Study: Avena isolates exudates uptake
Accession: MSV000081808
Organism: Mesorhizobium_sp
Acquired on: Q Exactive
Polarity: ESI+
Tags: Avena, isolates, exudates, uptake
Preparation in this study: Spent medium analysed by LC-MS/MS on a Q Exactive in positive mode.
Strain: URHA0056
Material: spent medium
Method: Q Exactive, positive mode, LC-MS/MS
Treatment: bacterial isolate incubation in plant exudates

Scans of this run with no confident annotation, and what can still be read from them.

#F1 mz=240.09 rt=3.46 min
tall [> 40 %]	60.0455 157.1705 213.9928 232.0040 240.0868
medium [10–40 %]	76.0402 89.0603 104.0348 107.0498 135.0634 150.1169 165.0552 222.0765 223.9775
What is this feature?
Fragments with one fitting formula: 104.0348 C3H6NO3+, 89.0603 C4H9O2+, 76.0402 C2H6NO2+, 60.0455 C2H6NO+. Commonly read as 89.0603 (polyethylene glycol unit), though other structures fit. No formula scored well. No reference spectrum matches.

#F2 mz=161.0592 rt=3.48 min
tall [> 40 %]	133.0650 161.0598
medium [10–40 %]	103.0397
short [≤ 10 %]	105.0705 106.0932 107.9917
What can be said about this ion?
Fragments with one fitting formula: 105.0705 C8H9+. No formula scored well. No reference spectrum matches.

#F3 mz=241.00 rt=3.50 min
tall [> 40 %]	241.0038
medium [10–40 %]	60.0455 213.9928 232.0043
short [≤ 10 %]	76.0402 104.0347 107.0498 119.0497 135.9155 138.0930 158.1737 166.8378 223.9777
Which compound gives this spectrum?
No formula scored well. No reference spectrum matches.

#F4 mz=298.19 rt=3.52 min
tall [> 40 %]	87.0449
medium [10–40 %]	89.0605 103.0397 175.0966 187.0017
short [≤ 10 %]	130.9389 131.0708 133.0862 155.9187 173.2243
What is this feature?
Fragments with one fitting formula: 89.0605 C4H9O2+, 87.0449 C4H7O2+. Commonly read as 89.0605 (polyethylene glycol unit), though other structures fit. No formula scored well. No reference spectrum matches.

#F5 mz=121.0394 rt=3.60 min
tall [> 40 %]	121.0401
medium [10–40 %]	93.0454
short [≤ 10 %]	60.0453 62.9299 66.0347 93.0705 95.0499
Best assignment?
Fragments with one fitting formula: 93.0454 C5H5N2+, 66.0347 C4H4N+, 60.0453 C2H6NO+. No formula scored well. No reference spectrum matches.

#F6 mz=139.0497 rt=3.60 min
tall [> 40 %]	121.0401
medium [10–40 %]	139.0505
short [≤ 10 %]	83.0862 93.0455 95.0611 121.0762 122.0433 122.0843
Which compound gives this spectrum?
No formula scored well. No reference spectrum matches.

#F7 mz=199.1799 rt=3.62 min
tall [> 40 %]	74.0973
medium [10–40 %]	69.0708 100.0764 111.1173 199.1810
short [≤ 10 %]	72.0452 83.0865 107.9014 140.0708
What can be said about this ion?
Fragments with one fitting formula: 111.1173 C8H15+, 100.0764 C5H10NO+, 74.0973 C4H12N+, 69.0708 C5H9+. No formula scored well. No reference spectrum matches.

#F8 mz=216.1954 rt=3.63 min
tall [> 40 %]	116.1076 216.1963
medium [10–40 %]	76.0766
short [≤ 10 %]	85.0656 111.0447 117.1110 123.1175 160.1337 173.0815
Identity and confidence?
Fragments with one fitting formula: 76.0766 C3H10NO+. No formula scored well. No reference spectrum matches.
